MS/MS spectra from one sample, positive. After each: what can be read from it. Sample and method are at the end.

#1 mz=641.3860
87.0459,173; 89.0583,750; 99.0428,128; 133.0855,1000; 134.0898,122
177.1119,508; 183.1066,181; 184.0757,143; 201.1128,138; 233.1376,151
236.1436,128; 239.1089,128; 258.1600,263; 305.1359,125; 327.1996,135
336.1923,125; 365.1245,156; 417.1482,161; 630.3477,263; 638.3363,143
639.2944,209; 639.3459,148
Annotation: Best ion formula, uncertain: C34H57O11+. A better scan would help confirm this. Elutes at 204 s.

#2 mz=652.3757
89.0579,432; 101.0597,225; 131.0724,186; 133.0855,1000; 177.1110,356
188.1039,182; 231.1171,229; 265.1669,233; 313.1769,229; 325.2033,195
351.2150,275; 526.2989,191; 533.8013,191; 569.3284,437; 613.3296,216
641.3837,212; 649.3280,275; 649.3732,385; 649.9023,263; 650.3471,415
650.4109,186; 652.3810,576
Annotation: Fragments with one fitting formula: 133.0855 C6H13O3+, 101.0597 C5H9O2+. Elutes at 204 s.

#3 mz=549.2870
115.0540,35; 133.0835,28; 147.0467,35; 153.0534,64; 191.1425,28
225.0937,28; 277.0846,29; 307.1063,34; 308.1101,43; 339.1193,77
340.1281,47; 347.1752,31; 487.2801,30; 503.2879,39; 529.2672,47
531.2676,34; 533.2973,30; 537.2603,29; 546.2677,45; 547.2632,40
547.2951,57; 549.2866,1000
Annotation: Best ion formula, uncertain: C24H46NaO12+. This ion alone may not settle the call. Elutes at 206 s.

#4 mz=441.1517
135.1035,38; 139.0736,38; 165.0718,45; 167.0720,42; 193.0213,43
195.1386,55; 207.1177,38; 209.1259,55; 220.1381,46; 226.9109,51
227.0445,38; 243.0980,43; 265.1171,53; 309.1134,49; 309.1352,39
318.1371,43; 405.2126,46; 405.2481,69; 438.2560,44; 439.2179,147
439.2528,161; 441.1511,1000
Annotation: Best ion formula, uncertain: C22H26NaO8+. A better scan would help confirm this. Elutes at 209 s.

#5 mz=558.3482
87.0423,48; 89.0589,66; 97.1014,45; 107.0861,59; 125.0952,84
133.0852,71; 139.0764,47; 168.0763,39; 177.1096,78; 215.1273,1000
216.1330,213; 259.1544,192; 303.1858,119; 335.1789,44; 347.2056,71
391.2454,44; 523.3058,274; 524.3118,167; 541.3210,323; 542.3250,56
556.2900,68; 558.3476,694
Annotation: Best ion formula, uncertain: C25H52NO12+. This ion alone may not settle the call. Elutes at 221 s.
Fragment ions: 89.0589 = C4H9O2+; 97.1014 = C7H13+; 107.0861 = C8H11+; 125.0952 = C8H13O+; 133.0852 = C6H13O3+; 215.1273 = C11H19O4+; 259.1544 = C13H23O5+; 541.3210 = C25H49O12+ (NH3 lost); 558.3476 = C25H52NO12+ precursor

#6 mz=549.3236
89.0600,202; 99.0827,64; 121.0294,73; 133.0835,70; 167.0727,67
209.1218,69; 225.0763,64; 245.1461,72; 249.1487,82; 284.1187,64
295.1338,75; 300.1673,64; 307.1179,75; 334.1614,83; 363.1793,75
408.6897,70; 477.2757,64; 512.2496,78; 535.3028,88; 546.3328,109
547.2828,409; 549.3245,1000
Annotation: Fragments with one fitting formula: 89.0600 C4H9O2+. Elutes at 225 s.

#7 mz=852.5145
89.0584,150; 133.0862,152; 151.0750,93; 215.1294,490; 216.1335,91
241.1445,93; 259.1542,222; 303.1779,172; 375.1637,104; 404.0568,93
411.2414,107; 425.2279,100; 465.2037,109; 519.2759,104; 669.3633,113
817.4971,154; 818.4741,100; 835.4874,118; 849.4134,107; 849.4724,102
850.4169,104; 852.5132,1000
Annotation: Precursor loses NH3 to 835.4874. Fragments with one fitting formula: 133.0862 C6H13O3+. Elutes at 227 s.

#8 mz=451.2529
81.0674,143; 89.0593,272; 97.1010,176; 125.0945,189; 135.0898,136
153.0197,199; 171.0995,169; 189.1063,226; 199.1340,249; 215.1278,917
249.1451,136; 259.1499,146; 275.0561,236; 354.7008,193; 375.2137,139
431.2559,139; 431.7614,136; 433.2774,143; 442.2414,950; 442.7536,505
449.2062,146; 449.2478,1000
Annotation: Fragments with one fitting formula: 97.1010 C7H13+, 89.0593 C4H9O2+. Elutes at 228 s.

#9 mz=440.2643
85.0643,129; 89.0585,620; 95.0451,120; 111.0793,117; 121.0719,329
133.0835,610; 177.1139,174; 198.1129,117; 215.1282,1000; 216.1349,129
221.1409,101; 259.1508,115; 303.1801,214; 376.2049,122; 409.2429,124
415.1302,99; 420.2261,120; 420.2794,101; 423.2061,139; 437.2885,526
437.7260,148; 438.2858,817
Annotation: No confident match or formula. Elutes at 229 s.

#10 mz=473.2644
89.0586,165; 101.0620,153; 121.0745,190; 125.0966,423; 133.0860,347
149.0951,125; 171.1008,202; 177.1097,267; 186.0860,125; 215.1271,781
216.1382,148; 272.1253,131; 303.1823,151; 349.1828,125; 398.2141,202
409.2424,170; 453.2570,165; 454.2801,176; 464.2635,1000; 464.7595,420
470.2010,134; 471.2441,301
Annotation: Precursor loses HF to 453.2570. Fragments with one fitting formula: 133.0860 C6H13O3+. Elutes at 230 s.

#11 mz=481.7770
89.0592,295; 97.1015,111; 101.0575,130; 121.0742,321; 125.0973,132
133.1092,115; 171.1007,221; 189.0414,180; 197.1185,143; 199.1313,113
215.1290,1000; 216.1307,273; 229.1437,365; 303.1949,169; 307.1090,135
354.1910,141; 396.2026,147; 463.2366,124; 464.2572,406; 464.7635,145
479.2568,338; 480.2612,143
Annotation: Fragments with one fitting formula: 97.1015 C7H13+, 89.0592 C4H9O2+. Elutes at 230 s.

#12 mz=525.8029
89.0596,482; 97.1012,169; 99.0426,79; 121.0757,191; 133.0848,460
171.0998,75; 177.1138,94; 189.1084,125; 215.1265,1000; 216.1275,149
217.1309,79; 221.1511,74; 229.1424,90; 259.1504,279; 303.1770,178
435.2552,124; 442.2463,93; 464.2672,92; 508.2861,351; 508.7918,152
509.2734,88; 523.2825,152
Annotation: Fragments with one fitting formula: 121.0757 C7H9N2+, 97.1012 C7H13+, 89.0596 C4H9O2+. Elutes at 234 s.

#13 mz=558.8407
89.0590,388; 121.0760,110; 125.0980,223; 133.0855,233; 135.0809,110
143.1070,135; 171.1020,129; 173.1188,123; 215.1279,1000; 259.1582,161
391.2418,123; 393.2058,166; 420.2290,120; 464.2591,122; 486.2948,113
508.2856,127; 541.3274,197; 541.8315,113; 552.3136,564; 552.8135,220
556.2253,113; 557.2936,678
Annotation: Fragments with one fitting formula: 171.1020 C9H15O3+, 143.1070 C8H15O2+, 135.0809 C9H11O+, 133.0855 C6H13O3+, 121.0760 C7H9N2+, 89.0590 C4H9O2+. Elutes at 237 s.

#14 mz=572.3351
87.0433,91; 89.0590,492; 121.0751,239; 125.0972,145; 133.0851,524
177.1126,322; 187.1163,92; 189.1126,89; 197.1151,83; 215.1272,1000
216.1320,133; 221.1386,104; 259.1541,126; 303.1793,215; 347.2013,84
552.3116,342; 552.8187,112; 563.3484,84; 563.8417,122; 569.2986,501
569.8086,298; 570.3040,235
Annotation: Fragments with one fitting formula: 121.0751 C7H9N2+, 89.0590 C4H9O2+, 87.0433 C4H7O2+. Elutes at 237 s.

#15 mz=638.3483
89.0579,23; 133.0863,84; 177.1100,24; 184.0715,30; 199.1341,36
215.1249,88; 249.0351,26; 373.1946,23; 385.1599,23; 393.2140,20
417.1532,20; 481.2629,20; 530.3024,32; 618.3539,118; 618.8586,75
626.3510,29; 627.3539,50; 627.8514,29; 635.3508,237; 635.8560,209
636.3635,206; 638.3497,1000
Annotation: Fragments with one fitting formula: 133.0863 C6H13O3+. Elutes at 240 s.

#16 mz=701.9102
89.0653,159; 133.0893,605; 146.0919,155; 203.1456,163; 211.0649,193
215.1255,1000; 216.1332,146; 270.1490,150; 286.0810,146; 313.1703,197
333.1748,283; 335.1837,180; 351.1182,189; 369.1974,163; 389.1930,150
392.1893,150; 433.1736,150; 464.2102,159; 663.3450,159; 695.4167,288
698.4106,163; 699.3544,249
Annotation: Fragments with one fitting formula: 146.0919 C5H12N3O2+. Elutes at 244 s.

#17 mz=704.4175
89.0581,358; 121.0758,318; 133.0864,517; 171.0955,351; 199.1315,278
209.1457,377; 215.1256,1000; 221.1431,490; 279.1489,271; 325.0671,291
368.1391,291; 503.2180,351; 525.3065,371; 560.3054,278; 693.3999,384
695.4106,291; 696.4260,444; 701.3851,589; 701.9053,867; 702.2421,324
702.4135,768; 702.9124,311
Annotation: Fragments with one fitting formula: 133.0864 C6H13O3+, 121.0758 C7H9N2+. Elutes at 245 s.

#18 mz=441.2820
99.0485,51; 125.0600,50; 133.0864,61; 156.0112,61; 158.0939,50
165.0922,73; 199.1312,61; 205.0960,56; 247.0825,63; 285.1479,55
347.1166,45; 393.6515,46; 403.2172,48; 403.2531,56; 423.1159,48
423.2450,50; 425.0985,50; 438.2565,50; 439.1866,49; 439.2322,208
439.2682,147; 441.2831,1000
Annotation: Fragments with one fitting formula: 133.0864 C6H13O3+, 125.0600 C7H9O2+. Elutes at 247 s.

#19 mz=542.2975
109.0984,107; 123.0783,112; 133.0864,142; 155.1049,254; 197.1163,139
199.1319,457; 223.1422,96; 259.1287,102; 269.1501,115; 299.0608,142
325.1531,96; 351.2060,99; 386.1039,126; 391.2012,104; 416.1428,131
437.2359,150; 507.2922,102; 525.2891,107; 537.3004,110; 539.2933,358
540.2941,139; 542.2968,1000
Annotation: Fragments with one fitting formula: 133.0864 C6H13O3+. Elutes at 247 s.

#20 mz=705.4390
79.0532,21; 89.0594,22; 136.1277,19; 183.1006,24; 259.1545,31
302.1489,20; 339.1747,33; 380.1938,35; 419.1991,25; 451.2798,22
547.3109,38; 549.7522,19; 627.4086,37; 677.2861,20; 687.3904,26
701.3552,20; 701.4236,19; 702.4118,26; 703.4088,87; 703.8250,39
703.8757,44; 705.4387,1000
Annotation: Fragments with one fitting formula: 89.0594 C4H9O2+. Elutes at 259 s.

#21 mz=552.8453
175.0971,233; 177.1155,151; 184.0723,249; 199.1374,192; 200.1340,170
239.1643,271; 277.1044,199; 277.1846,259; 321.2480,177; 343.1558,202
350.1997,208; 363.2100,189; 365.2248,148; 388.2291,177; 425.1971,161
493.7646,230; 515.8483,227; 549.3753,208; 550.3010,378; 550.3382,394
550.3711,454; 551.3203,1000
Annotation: Unassigned. Elutes at 260 s.

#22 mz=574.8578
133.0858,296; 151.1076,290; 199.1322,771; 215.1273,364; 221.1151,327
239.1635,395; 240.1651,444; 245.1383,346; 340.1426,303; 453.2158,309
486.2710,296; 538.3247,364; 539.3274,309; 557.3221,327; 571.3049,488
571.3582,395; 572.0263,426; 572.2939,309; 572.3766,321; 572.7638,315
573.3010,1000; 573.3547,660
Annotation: Fragments with one fitting formula: 151.1076 C5H15N2O3+, 133.0858 C6H13O3+. Elutes at 262 s.
